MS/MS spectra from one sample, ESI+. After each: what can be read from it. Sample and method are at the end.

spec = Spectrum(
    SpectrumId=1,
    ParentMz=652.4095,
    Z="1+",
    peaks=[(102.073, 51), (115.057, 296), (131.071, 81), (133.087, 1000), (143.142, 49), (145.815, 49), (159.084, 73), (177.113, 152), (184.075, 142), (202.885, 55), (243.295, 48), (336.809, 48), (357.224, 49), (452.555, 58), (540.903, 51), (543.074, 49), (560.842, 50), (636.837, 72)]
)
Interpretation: Tentative composition C35H58NO10+. This spectrum alone may not be enough to confirm it. (p = 0.68). RT 2.6 min.
Assigned peaks: m/z 357.224 C26H29O+; m/z 131.071 C6H11O3+

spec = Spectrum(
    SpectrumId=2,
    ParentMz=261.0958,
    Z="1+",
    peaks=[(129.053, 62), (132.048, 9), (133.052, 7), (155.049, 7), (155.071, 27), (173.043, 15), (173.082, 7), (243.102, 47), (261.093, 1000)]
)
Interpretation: Losses from the precursor: C5H8O4 to 129.053. Fragments with one fitting formula: 173.082 C8H13O4+, 155.071 C8H11O3+, 133.052 C6H5N4+. RT 2.7 min.

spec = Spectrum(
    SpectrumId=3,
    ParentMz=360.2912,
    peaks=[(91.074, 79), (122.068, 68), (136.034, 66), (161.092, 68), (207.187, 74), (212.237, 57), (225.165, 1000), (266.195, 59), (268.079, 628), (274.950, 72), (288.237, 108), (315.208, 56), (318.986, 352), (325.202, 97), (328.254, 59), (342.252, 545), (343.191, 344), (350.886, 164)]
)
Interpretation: The ion is C23H38NO2+. This scan alone may not settle the call. Much of the strong signal is not assigned to this ion. RT 3.0 min.

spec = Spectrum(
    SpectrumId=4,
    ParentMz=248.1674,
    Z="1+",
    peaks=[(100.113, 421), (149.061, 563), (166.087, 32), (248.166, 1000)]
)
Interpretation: Likely formula C15H21NO2 ([M+H]+, ion C15H22NO2+). (p = 0.88). RT 3.2 min.
Assigned peaks: m/z 248.166 C15H22NO2+ (precursor); m/z 166.087 C9H12NO2+ loss of C6H10; m/z 149.061 C9H9O2+ loss of C6H13N; m/z 100.113 C6H14N+

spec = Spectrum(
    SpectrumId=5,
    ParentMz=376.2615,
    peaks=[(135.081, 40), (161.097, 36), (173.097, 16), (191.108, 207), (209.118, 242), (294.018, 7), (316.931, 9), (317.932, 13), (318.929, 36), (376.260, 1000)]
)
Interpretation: Fragments with one fitting formula: 135.081 C9H11O+. Formula candidates: C21H34N3O3+ (75% of fragment height). RT 3.3 min.

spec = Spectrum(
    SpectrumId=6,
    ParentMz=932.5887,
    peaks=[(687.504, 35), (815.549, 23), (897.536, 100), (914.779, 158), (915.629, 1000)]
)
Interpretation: Tentative composition C48H84NO16+. What was isolated is the M+2 isotope of that ion. RT 6.9 min.

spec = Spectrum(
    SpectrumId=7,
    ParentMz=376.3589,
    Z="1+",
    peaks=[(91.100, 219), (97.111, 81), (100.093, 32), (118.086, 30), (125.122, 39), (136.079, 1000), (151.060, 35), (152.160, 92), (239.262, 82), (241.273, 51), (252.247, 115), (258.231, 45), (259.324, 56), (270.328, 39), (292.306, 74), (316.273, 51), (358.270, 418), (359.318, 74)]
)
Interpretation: Tentative composition C25H46NO+. Much of the strong signal is not assigned to this ion. RT 7.6 min.

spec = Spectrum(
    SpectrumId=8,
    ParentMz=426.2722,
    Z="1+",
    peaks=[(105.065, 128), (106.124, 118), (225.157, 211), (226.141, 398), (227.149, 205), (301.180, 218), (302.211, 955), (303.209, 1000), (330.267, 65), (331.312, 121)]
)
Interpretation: No confident match or formula. RT 8.6 min.

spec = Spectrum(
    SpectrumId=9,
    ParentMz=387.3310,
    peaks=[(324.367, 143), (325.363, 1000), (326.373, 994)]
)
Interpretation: Tentative composition C22H44NO4+. What was isolated is the M+1 isotope of that ion. RT 10.0 min.

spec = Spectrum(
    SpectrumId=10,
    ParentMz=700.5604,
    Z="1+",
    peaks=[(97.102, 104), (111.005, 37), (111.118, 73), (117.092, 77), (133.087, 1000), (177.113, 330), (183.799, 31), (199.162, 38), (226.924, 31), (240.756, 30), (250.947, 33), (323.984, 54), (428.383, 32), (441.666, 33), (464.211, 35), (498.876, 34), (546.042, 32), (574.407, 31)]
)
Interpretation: Fragments with one fitting formula: 133.087 C6H13O3+, 117.092 C6H13O2+, 111.118 C8H15+, 97.102 C7H13+. RT 10.2 min.

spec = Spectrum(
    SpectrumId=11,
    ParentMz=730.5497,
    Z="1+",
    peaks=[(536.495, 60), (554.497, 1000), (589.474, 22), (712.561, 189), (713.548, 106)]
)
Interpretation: Likely formula C40H75NO10 ([M+H]+, ion C40H76NO10+). Likely class: Sphingolipids. This scan alone may not settle the call. (p = 0.91). RT 12.2 min.
Candidates for C40H75NO10 [M+H]+, with the chance of each: CCCCCCC=CCCCCCCCCCC(O)C(COC1OC(C(=O)O)C(O)C(O)C1O)NC(=O)C(O)CCCCCCCCCCCC: 40%; none of these: 60%
Assigned peaks: m/z 713.548 C40H75NO9+•; m/z 554.497 C37H64NO2+

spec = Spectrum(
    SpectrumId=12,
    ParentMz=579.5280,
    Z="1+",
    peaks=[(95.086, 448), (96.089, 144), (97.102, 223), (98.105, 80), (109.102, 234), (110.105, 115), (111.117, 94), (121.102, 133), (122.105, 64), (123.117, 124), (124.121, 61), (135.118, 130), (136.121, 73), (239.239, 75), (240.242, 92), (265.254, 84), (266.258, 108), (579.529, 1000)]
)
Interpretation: Fragments with one fitting formula: 135.118 C10H15+, 123.117 C9H15+, 121.102 C9H13+, 111.117 C8H15+, 109.102 C8H13+, 97.102 C7H13+, 95.086 C7H11+. RT 17.0 min.

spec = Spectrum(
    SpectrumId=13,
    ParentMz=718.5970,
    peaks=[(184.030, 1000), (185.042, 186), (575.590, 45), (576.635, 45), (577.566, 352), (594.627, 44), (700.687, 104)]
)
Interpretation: Tentative composition C40H82N2O6P+. What was isolated is the M+1 isotope of that ion. RT 19.6 min.

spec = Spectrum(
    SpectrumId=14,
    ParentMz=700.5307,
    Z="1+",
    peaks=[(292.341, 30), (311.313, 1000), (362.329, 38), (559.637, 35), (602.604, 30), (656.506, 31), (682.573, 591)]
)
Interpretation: The ion is C39H75NO7P+. This scan alone may not settle the call. Much of the strong signal is not assigned to this ion. RT 20.2 min.

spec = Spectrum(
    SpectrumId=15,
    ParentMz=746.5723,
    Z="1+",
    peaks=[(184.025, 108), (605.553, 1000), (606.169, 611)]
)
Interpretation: Likely formula C41H80NO8P ([M+H]+, ion C41H81NO8P+). Likely class: Glycerophospholipids. (p = 0.89). RT 22.4 min.
Assigned peaks: m/z 605.553 C39H73O4+; m/z 184.025 C7H6NO5+

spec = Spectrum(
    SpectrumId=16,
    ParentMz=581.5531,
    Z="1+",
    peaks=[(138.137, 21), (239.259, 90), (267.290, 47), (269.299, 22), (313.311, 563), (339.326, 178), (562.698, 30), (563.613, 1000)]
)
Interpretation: Tentative composition C37H73O4+. Much of the strong signal is not assigned to this ion. RT 24.4 min.

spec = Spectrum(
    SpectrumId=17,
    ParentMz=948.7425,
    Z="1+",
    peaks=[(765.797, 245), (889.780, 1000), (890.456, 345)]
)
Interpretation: Tentative composition C54H104NNaO8P+. This scan alone may not settle the call. Much of the strong signal is not assigned to this ion. RT 25.9 min.

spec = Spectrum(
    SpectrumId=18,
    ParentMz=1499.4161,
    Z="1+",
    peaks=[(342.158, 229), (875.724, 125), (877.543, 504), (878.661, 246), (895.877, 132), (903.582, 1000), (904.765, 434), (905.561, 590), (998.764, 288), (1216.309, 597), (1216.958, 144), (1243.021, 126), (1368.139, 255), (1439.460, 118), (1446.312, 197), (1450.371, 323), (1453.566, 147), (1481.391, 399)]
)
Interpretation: Reads as siloxane background ion. This scan alone may not settle the call. (p = 0.93). RT 27.1 min.

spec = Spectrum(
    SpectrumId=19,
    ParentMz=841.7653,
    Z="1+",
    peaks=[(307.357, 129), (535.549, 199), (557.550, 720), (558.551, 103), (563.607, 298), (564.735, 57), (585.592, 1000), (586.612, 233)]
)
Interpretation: Tentative composition C53H102NaO5+. This ion alone may not settle the call. RT 29.3 min.

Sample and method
Species: Homo sapiens
MS platform: LTQ Orbitrap Velos
Time: 48 h
Treatment: viral protein orf9b plasmid
Material: cells
Strain: HEK293T
Data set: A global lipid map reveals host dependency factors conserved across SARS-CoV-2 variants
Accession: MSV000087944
